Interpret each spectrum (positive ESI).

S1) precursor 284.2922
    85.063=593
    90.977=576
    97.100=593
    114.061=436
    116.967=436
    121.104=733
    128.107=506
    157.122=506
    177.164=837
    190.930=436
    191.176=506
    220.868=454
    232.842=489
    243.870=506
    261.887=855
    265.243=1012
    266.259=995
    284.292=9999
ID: Ion formula probably C18H38NO+. A better scan would help confirm this. RT 627 s.

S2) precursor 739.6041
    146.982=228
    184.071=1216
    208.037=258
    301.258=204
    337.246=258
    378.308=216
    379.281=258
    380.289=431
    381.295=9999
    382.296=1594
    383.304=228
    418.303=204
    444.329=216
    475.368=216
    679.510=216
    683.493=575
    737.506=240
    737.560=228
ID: Composition C42H84NaO8+; not identified further. A better scan would help confirm this. (p = 0.93). RT 630 s.

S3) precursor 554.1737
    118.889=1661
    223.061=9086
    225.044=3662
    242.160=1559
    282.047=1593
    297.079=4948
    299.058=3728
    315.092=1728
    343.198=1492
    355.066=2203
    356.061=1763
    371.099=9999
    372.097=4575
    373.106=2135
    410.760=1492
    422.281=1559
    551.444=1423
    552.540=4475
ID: [M+Na]+ of C26H30FN3O6S; probably Aseripide, CC(C(=O)O)c1cccc(NC(=O)NCC(=O)N2C(C(=O)OC(C)(C)C)CSC2c2ccccc2F)c1 or a near isomer. A better scan would help confirm this. (p = 0.74). RT 630 s.
Ranked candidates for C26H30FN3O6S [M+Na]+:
Aseripide, CC(C(=O)O)c1cccc(NC(=O)NCC(=O)N2C(C(=O)OC(C)(C)C)CSC2c2ccccc2F)c1: 74%
none of these: 26%

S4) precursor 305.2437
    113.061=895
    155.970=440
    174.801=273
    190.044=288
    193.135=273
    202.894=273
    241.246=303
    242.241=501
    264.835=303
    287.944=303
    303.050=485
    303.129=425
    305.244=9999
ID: Ion formula probably C20H33O2+. A better scan would help confirm this. RT 632 s.

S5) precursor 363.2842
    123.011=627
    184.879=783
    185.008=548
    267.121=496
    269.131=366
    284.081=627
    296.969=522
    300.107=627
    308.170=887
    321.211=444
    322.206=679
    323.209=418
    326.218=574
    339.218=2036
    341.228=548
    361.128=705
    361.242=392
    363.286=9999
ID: Ion formula probably C21H40NaO3+. This ion alone may not settle the call. RT 632 s.

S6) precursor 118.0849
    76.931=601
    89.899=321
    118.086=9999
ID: Composition C5H12NO2+; not identified further. A better scan would help confirm this. RT 634 s.

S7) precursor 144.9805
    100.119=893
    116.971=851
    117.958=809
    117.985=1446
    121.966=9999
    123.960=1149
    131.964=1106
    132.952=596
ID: Reads as inorganic or metal-containing ion. (p = 0.80). RT 637 s.

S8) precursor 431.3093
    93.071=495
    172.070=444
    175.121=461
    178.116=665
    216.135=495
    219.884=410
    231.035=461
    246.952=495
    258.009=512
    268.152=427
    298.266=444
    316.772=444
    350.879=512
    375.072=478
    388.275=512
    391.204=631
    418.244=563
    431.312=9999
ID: Ion formula probably C25H44NaO4+. This ion alone may not settle the call. RT 648 s.

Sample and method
Organism: Mus musculus
Acquired on: maXis
Preparation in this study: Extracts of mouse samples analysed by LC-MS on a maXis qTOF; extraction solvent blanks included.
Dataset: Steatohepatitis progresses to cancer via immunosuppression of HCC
